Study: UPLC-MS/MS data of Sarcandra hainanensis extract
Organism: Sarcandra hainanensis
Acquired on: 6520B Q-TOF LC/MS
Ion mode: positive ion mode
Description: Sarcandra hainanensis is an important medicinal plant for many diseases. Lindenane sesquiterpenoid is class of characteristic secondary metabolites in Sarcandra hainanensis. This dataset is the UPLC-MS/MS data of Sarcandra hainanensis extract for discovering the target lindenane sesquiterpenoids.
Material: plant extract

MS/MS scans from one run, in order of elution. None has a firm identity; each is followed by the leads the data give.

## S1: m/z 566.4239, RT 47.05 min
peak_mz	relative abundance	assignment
86.0967	606	C5H12N+
97.0754	91	C5H9N2+
97.0960	50
111.0911	93	C6H11N2+
154.1585	46	C10H20N+
199.1794	502	C11H23N2O+
200.1817	74
227.1743	999	C12H23N2O2+
228.1747	154
267.2375	74
268.2401	31
295.2358	107	C17H31N2O2+
296.2392	30
340.2574	302	C18H34N3O3+
340.3419	37
341.2620	64
408.3228	53
425.3454	37
Call: [M+H]+ of C30H55N5O5; a weak lead is Viscumamide, CCC(C)C1NC(=O)C(CC(C)C)NC(=O)C(C(C)CC)NC(=O)C(CC(C)C)NC(=O)C(CC(C)C)NC1=O or something close to it.
Structure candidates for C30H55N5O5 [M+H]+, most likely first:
CC(C)CC1NC(=O)C(CC(C)C)NC(=O)C(CC(C)C)NC(=O)C(CC(C)C)NC(=O)C(CC(C)C)NC1=O (19%)
Viscumamide, CCC(C)C1NC(=O)C(CC(C)C)NC(=O)C(C(C)CC)NC(=O)C(CC(C)C)NC(=O)C(CC(C)C)NC1=O (13%)
Clavatustide C, CCC(C)C1NC(=O)C(CC(C)C)NC(=O)C(CC(C)C)NC(=O)C(CC(C)C)NC(=O)C(C(C)CC)NC1=O (7%)
Cyclo-(L-Ile-Leu-Leu-Leu-Leu), CCC(C)C1NC(=O)C(CC(C)C)NC(=O)C(CC(C)C)NC(=O)C(CC(C)C)NC(=O)C(CC(C)C)NC1=O (7%)
not listed (54%)

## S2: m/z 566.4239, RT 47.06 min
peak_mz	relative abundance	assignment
81.0707	32
86.0961	999	C5H12N+
87.1012	36
97.0730	50
97.0966	41
111.0926	94
154.1573	108	C10H20N+
199.1789	699	C11H23N2O+
200.1811	113
227.1727	508
228.1771	91
267.2440	76
295.2350	38
340.2510	31
Call: [M+H]+ of C30H55N5O5; a weak lead is Viscumamide, CCC(C)C1NC(=O)C(CC(C)C)NC(=O)C(C(C)CC)NC(=O)C(CC(C)C)NC(=O)C(CC(C)C)NC1=O or something close to it.
Structure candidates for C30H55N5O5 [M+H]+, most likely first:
CC(C)CC1NC(=O)C(CC(C)C)NC(=O)C(CC(C)C)NC(=O)C(CC(C)C)NC(=O)C(CC(C)C)NC1=O (30%)
Viscumamide, CCC(C)C1NC(=O)C(CC(C)C)NC(=O)C(C(C)CC)NC(=O)C(CC(C)C)NC(=O)C(CC(C)C)NC1=O (15%)
Clavatustide C, CCC(C)C1NC(=O)C(CC(C)C)NC(=O)C(CC(C)C)NC(=O)C(CC(C)C)NC(=O)C(C(C)CC)NC1=O (8%)
not listed (47%)

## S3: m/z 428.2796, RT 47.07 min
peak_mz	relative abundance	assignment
57.0703	182	C4H9+
69.0702	109	C5H9+
71.0864	204	C5H11+
81.0687	182	C6H9+
83.0849	102	C6H11+
85.0630	52
85.1001	113	C6H13+
95.0862	113	C7H11+
97.0985	75
98.9850	169
99.1196	30
107.0836	49
109.1004	147	C8H13+
111.0414	51
121.0961	34
123.1171	79	C9H15+
133.1016	30
135.1170	53	C10H15+
137.0587	91	C8H9O2+
137.1308	48	C10H17+
145.0990	33
155.0087	999	C3H8O5P+
163.1144	38
173.0168	37
175.1469	36
181.1206	139	C11H17O2+
239.2361	133	C16H31O+ (C3H12NO6P lost)
277.1772	162	C17H25O3+ (C2H18NO4P lost)
278.1737	33
313.2718	617
314.2783	155
393.2334	185
Call: Likely the lipid LPA 16:0 (C19H39O7P, [M+NH4]+).

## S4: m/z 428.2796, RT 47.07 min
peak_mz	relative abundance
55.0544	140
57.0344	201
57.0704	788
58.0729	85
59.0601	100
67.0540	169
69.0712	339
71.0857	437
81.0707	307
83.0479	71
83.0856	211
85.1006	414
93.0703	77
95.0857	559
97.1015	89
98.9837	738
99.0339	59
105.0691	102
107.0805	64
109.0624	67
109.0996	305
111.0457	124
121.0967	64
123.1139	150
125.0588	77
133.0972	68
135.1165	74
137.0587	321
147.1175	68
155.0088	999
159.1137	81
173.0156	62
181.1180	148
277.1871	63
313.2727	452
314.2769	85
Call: Low-mass fragments fit 135.1165 C10H15+, 107.0805 C3H11N2O2+, 105.0691 C8H9+, 97.1015 C7H13+, 95.0857 C7H11+, 93.0703 C7H9+, 85.1006 C6H13+, 83.0856 C6H11+, 81.0707 C6H9+, 71.0857 C5H11+, 67.0540 C5H7+, 59.0601 C2H7N2+, 57.0704 C4H9+, 57.0344 C3H5O+, 55.0544 C4H7+.

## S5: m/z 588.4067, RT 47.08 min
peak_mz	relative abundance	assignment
59.0604	70	C2H7N2+
93.0635	15
97.0753	181	C5H9N2+
109.1001	20	C8H13+
111.0920	82	C6H11N2+
112.0925	15
123.1133	16
125.1027	28
127.0697	29
133.0984	20
135.1121	15	C5H15N2O2+
139.1096	15
145.1010	32	C11H13+
153.0890	14
161.1373	14
171.1024	14
173.0959	18	C12H13O+
185.1098	20
193.1219	20	C12H17O2+
201.1610	14
229.1336	23	C14H17N2O+
231.1675	23
249.1386	14	C17H17N2+
257.1077	16
277.2165	39	C18H29O2+
285.0747	16
295.2278	18
307.2167	21	C21H27N2+
327.2891	27	C20H39O3+
345.3022	19	C21H37N4+
385.1484	28
409.1925	18
410.3216	16
473.3291	14	C26H46N2NaO4+ (C4H9N3O lost)
490.2876	15
588.4052	999	precursor
Call: [M+Na]+ of C30H55N5O5; a weak lead is Viscumamide, CCC(C)C1NC(=O)C(CC(C)C)NC(=O)C(C(C)CC)NC(=O)C(CC(C)C)NC(=O)C(CC(C)C)NC1=O or something close to it. Class: Carboxylic acids and derivatives. This ion alone may not settle the call.

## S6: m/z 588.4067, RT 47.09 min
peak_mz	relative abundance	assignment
57.0712	39
59.0607	117	C2H7N2+
71.0862	31	C5H11+
81.0709	28
83.0805	21
85.0646	17	C5H9O+
93.0691	24	C7H9+
95.0916	34
97.0770	130
98.0784	25
105.0712	27
109.0983	31
111.0906	181	C6H11N2+
111.1461	19
125.1027	31
133.0977	21
135.0744	33
135.1125	26
147.1146	40
149.1239	18
151.0752	17	C9H11O2+
157.0591	28	C6H9N2O3+
161.0914	18	C6H13N2O3+
161.1328	20	C12H17+
165.0878	20	C8H14NaO2+
185.1219	18
229.1475	32
277.2267	18	C17H29N2O+
280.2316	17	C11H30N5O3+
293.2238	18
313.2651	19
329.0256	17
447.3209	25
560.4070	40
560.4570	18
588.4062	999	precursor
Call: [M+Na]+ of C30H55N5O5; a weak lead is Viscumamide, CCC(C)C1NC(=O)C(CC(C)C)NC(=O)C(C(C)CC)NC(=O)C(CC(C)C)NC(=O)C(CC(C)C)NC1=O or something close to it. This ion alone may not settle the call.

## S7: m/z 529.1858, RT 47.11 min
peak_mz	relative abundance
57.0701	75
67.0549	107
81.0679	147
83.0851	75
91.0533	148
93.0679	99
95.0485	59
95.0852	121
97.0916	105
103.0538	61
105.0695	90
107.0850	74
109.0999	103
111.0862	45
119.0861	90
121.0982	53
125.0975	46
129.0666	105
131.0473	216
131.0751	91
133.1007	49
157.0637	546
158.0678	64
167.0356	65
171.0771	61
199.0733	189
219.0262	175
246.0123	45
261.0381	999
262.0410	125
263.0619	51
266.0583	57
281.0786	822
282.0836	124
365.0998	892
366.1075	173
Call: Low-mass fragments fit 119.0861 C9H11+, 107.0850 C8H11+, 105.0695 C8H9+, 103.0538 C8H7+, 95.0852 C7H11+, 83.0851 C6H11+, 67.0549 C5H7+, 57.0701 C4H9+. Tentative formulas, best first: C22H34NaO13+ (score 0.21, explains 93%).

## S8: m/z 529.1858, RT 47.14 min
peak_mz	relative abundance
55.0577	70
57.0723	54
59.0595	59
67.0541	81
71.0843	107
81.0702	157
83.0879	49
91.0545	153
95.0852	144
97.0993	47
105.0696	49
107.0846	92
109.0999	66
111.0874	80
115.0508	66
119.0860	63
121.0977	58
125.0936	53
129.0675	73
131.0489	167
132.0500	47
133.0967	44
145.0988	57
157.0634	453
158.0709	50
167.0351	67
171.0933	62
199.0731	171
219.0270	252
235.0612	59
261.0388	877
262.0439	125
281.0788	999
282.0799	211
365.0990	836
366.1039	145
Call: Low-mass fragments fit 119.0860 C9H11+, 107.0846 C8H11+, 95.0852 C7H11+, 91.0545 C7H7+, 81.0702 C6H9+, 71.0843 C5H11+, 67.0541 C5H7+, 59.0595 C2H7N2+. Often a marker: 91.0545 (benzyl or tropylium); isomers are possible.

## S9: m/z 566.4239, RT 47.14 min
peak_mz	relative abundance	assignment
59.0599	72	C2H7N2+
70.0704	70
86.0945	268
93.0673	138
95.0817	142
97.0742	324
111.0908	504	C6H11N2+
112.0962	70
125.1002	95
139.1089	64
145.0996	96	C11H13+
199.1757	382
219.1784	70
225.1254	67	C16H17O+
227.1124	105	C9H15N4O3+
227.1728	960
228.1787	128
280.2274	76	C17H30NO2+
295.2361	246	C17H31N2O2+
331.1141	76
340.2547	999	C13H34N5O5+
340.3524	71
341.2567	300
408.3283	154
425.3487	357
425.4168	73	C25H53N4O+ (C5H3NO4 lost)
426.3383	73
453.3405	703	C24H45N4O4+ (C6H11NO lost)
453.4391	97
454.3424	293
521.4048	73	C29H53N4O4+ (CH3NO lost)
533.3337	90
538.4297	142	C29H56N5O4+ (CO lost)
539.4276	116
547.3523	99
548.3577	69
Call: Ion C30H56N5O5+, likely [M+H]+ of C30H55N5O5; structure open. Class: Carboxylic acids and derivatives.
Structure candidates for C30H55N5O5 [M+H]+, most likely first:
CC(C)CC1NC(=O)C(CC(C)C)NC(=O)C(CC(C)C)NC(=O)C(CC(C)C)NC(=O)C(CC(C)C)NC1=O (19%)
Clavatustide C, CCC(C)C1NC(=O)C(CC(C)C)NC(=O)C(CC(C)C)NC(=O)C(CC(C)C)NC(=O)C(C(C)CC)NC1=O (12%)
Viscumamide, CCC(C)C1NC(=O)C(CC(C)C)NC(=O)C(C(C)CC)NC(=O)C(CC(C)C)NC(=O)C(CC(C)C)NC1=O (11%)
Cyclo-(L-Ile-Leu-Leu-Leu-Leu), CCC(C)C1NC(=O)C(CC(C)C)NC(=O)C(CC(C)C)NC(=O)C(CC(C)C)NC(=O)C(CC(C)C)NC1=O (9%)
not listed (49%)

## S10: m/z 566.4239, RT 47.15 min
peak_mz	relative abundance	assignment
59.0594	116	C2H7N2+
67.0562	77
69.0691	82	C5H9+
81.0687	93	C6H9+
86.0962	695	C5H12N+
87.1005	72
91.0518	59
93.0695	51	C7H9+
97.0782	276
97.1273	50
99.0390	58
107.0826	72
109.0996	57	C8H13+
111.0902	602	C6H11N2+
121.1002	100	C9H13+
123.0771	60
125.1027	77
149.0909	60	C5H13N2O3+
171.0977	58
185.1099	63
199.1780	529
200.1824	87
207.0906	80	C14H11N2+
227.1023	58	C10H15N2O4+
227.1742	999	C12H23N2O2+
228.1756	160
267.2466	60
277.2129	90
295.2352	243
296.2364	71
303.1900	60	C14H27N2O5+
340.2571	332	C18H34N3O3+
341.2712	79
408.3170	83
425.3449	67	C23H45N4O3+ (C7H11NO2 lost)
426.3582	55
Call: Tentative composition C30H56N5O5+. Class: Carboxylic acids and derivatives.
Structure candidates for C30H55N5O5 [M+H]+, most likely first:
CC(C)CC1NC(=O)C(CC(C)C)NC(=O)C(CC(C)C)NC(=O)C(CC(C)C)NC(=O)C(CC(C)C)NC1=O (20%)
Viscumamide, CCC(C)C1NC(=O)C(CC(C)C)NC(=O)C(C(C)CC)NC(=O)C(CC(C)C)NC(=O)C(CC(C)C)NC1=O (13%)
Clavatustide C, CCC(C)C1NC(=O)C(CC(C)C)NC(=O)C(CC(C)C)NC(=O)C(CC(C)C)NC(=O)C(C(C)CC)NC1=O (10%)
Cyclo-(L-Ile-Leu-Leu-Leu-Leu), CCC(C)C1NC(=O)C(CC(C)C)NC(=O)C(CC(C)C)NC(=O)C(CC(C)C)NC(=O)C(CC(C)C)NC1=O (10%)
not listed (47%)

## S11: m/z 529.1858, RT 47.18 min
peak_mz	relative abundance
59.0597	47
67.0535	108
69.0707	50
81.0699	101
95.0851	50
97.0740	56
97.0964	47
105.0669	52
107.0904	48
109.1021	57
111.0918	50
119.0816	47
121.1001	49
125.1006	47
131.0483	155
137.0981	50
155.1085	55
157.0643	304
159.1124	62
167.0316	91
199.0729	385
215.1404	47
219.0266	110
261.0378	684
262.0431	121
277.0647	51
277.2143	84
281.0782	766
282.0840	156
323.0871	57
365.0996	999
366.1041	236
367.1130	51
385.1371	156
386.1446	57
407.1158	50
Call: Low-mass fragments fit 111.0918 C6H11N2+, 95.0851 C7H11+, 81.0699 C6H9+, 69.0707 C5H9+, 67.0535 C5H7+.

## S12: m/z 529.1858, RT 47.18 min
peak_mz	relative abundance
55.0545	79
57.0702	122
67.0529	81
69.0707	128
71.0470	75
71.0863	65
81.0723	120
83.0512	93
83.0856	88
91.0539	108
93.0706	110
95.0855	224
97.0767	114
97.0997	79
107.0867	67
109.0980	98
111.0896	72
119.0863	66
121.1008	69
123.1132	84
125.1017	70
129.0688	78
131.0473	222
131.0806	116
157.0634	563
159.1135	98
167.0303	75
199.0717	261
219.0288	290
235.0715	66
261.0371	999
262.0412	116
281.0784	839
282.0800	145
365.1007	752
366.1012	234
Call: Low-mass fragments fit 129.0688 C10H9+, 121.1008 C9H13+, 97.0997 C7H13+, 97.0767 C5H9N2+, 95.0855 C7H11+, 93.0706 C7H9+, 91.0539 C7H7+, 83.0856 C6H11+, 71.0863 C5H11+, 69.0707 C5H9+, 57.0702 C4H9+, 55.0545 C4H7+.

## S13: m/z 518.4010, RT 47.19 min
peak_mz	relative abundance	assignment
55.0548	64	C4H7+
57.0362	65
57.0688	76	C4H9+
59.0573	52
69.0687	113	C5H9+
71.0852	77	C5H11+
83.0858	109	C6H11+
85.1006	80	C6H13+
95.0865	219
97.0929	208
105.0676	63
109.1012	61	C8H13+
111.0947	122
123.1154	75	C9H15+
125.0973	218
126.0564	218
126.0998	53
133.0994	60	C10H13+
135.1101	72
161.1297	69
171.1019	286	C9H15O3+
175.1450	69
177.0553	88
189.1583	60
203.1690	62
227.1258	847	C12H19O4+
228.1282	93
229.1234	79
245.1370	839	C12H21O5+
246.1353	76
253.0298	53
313.2732	999	C19H37O3+
314.2759	314
340.2822	70	C20H38NO3+ (C8H18O4 lost)
483.3673	591	C28H51O6+ (H2O + NH3 lost)
484.3691	294
Call: Tentative composition C28H56NO7+.

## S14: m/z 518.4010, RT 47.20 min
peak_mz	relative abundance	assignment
55.0549	818	C4H7+
57.0326	198	C3H5O+
57.0706	774	C4H9+
67.0553	364
69.0317	118
69.0708	370
71.0857	575	C5H11+
79.0554	135
81.0699	523	C6H9+
83.0854	530	C6H11+
85.1020	257	C6H13+
91.0550	105	C7H7+
93.0698	232	C7H9+
95.0839	454	C7H11+
97.0731	327
97.1000	999	C7H13+
105.0702	139	C8H9+
107.0838	533	C8H11+
109.0987	511
111.0931	196
119.0862	121
121.0995	181	C9H13+
123.1146	137
125.0953	741	C8H13O+
126.0532	252
133.0984	117
147.1169	168	C11H15+
157.1031	99
159.1155	147	C12H15+
161.1314	103	C12H17+
171.0994	287	C9H15O3+
173.1335	127
227.1268	340	C12H19O4+
229.1166	98
245.1330	137
313.2719	257	C19H37O3+
Call: Ion formula C28H56NO7+; adduct and structure open. Class: Glycerolipids. A better scan would help confirm this.

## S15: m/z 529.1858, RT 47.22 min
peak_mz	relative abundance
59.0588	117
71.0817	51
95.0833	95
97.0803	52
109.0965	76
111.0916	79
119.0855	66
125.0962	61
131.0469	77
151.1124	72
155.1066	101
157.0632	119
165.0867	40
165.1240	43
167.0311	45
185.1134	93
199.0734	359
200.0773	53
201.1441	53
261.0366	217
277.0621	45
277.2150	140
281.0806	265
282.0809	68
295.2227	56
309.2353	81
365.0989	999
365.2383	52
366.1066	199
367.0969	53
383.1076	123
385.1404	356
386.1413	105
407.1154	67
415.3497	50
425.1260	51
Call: Low-mass fragments fit 155.1066 C9H15O2+, 125.0962 C8H13O+, 119.0855 C9H11+, 111.0916 C6H11N2+, 59.0588 C2H7N2+.

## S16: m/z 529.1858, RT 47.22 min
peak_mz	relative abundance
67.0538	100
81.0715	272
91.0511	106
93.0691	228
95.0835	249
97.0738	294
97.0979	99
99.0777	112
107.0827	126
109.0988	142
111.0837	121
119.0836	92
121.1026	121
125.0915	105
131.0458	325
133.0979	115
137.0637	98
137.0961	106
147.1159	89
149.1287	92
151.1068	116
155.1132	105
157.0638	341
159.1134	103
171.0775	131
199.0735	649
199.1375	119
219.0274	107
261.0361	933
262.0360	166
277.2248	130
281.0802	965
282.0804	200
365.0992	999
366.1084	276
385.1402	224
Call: Low-mass fragments fit 147.1159 C11H15+, 137.0961 C9H13O+, 93.0691 C7H9+, 67.0538 C5H7+.
